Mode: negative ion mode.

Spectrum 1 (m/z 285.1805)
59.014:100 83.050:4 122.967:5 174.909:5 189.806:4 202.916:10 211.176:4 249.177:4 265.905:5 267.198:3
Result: Low-mass fragments fit 59.014 C2H3O2-. Formula candidates: C14H25N2O4- (36% of fragment height). Observed at 4 s. CE 20.

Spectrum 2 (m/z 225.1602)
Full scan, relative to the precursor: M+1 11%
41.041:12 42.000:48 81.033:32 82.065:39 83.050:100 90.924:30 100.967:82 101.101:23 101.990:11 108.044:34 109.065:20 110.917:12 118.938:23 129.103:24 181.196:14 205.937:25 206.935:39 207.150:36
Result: Ion formula probably C12H21N2O2-. Observed at 11 s. CE 20.

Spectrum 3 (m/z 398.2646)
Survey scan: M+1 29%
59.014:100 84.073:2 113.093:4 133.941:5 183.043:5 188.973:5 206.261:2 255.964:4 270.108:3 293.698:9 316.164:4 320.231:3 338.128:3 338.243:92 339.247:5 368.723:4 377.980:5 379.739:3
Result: Losses from the precursor: C2H4O2 to 338.243. Low-mass fragments fit 59.014 C2H3O2-. Formula candidates: C20H36N3O5- (47% of fragment height). Observed at 38 s. CE 20.

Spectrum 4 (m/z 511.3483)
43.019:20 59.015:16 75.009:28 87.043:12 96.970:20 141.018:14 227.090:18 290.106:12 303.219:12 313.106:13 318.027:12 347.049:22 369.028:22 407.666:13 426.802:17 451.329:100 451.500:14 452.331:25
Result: Low-mass fragments fit 75.009 C2H3O3-, 43.019 C2H3O-. Observed at 40 s. CE 20.

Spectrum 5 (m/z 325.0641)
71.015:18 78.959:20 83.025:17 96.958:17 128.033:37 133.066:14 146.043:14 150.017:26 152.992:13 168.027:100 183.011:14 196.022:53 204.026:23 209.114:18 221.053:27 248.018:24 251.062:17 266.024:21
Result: [M+Na-2H]- of C11H16N2O8; probably spaglumic acid, CC(=O)NC(CC(=O)O)C(=O)NC(CCC(=O)O)C(=O)O or a near isomer. Likely class: Carboxylic acids and derivatives. Another ion of the same compound would help confirm this. (p = 0.83). Observed at 41 s. CE 20.
Peak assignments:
m/z 83.025 C3H3N2O-
m/z 128.033 C3H7NNaO3- (C8H7NO5 lost)
m/z 133.066 C9H9O- (C2H5N2NaO7 lost)
m/z 146.043 C3H9NNaO4- (C8H5NO4 lost)
m/z 150.017 C5H5NNaO3- (C6H9NO5 lost)
m/z 152.992 C3H2N2NaO4- (C8H12O4 lost)
m/z 168.027 C5H7NNaO4- (C6H7NO4 lost)
m/z 196.022 C6H7NNaO5- (C5H7NO3 lost)
m/z 204.026 C8H7NNaO4- (C3H7NO4 lost)
m/z 221.053 C8H10N2NaO4- (C3H4O4 lost)
m/z 248.018 C9H7NNaO6- (C2H7NO2 lost)

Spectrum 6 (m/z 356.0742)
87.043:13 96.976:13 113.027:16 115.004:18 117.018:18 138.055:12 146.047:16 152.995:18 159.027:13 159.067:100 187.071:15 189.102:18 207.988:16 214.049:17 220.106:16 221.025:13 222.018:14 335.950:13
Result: Low-mass fragments fit 146.047 C6H4N5-, 115.004 C4H3O4-. The spectrum may be mixed. Observed at 42 s. CE 20.

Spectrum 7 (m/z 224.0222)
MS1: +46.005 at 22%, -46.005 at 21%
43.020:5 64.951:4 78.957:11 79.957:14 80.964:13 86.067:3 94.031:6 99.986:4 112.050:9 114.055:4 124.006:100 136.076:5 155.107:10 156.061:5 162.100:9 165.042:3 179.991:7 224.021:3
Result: Low-mass fragments fit 43.020 C2H3O-. Formula candidates: C6H10NO6S- (39% of fragment height). Observed at 43 s. CE 20.

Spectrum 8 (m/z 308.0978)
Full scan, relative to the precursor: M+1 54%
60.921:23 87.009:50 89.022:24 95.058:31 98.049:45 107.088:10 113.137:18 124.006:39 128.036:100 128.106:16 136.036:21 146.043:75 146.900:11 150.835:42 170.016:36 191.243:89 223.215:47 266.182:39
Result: Losses from the precursor: C6H12O6 to 128.036. Low-mass fragments fit 128.036 C5H6NO3-. Observed at 44 s. CE 20.

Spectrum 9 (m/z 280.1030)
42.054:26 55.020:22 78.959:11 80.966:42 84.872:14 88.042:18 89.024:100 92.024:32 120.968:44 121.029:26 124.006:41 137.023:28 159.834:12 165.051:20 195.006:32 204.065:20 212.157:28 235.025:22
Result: Low-mass fragments fit 89.024 C3H5O3-. Observed at 45 s. CE 20.

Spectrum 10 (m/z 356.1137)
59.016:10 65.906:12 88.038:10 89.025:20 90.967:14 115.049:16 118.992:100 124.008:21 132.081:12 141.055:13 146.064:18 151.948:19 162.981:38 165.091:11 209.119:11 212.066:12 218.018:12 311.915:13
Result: Low-mass fragments fit 132.081 C9H10N-, 89.025 C3H5O3-. Observed at 47 s. CE 20.

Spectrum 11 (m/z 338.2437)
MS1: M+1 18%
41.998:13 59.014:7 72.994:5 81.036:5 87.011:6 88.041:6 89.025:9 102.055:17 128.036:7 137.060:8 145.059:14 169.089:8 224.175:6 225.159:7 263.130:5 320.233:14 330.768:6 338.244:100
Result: Losses from the precursor: H2O to 320.233. Low-mass fragments fit 128.036 C5H6NO3-, 72.994 C2HO3-, 59.014 C2H3O2-. Observed at 47 s. CE 20.

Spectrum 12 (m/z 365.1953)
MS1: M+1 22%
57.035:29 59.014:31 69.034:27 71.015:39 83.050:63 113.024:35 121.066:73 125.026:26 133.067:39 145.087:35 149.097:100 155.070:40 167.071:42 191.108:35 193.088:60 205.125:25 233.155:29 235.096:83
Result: Ion formula probably C20H29O6-. (p = 0.82). Observed at 48 s. CE 20.
Peak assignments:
m/z 57.035 C3H5O-
m/z 59.014 C2H3O2-
m/z 69.034 C4H5O-
m/z 83.050 C5H7O-
m/z 113.024 C5H5O3-
m/z 121.066 C8H9O-
m/z 145.087 C7H13O3-
m/z 149.097 C10H13O-
m/z 155.070 C8H11O3-
m/z 167.071 C9H11O3- (C11H18O3 lost)
m/z 191.108 C12H15O2- (C8H14O4 lost)
m/z 233.155 C15H21O2- (C5H8O4 lost)

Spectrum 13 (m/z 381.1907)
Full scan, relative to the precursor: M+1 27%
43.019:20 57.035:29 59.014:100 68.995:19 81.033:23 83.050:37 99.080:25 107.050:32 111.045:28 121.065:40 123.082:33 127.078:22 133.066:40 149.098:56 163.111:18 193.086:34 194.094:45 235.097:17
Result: Ion formula probably C20H29O7-. Observed at 48 s. CE 20.

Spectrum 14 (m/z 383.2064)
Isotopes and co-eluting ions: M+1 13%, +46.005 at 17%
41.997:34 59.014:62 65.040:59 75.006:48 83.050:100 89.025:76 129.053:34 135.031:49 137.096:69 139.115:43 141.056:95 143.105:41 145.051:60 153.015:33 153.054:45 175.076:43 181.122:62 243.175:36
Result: Ion formula probably C20H31O7-. Observed at 49 s. CE 20.

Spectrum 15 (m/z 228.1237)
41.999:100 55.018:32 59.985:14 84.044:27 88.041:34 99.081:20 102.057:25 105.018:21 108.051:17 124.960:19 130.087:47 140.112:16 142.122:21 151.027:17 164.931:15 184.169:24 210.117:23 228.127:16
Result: Ion formula probably C11H18NO4-. Observed at 49 s. CE 20.

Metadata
Source given for the study: Mesocricetus auratus
Instrument: Agilent 6545 QTOF
Study design: Untargeted lipidomics of Syrian hamster brain across hibernation stages: torpor, arousal and euthermic control. The study uses iterative MS/MS to annotate brain lipids and re-identify a methylated lysophosphatidic acid that increases in torpor.
Sample metadata: chromatography: Reversed phase; Agilent InfinityLab Poroshell 120 EC-C18 (100 x 3mm,2.7um); material: Brain
Study: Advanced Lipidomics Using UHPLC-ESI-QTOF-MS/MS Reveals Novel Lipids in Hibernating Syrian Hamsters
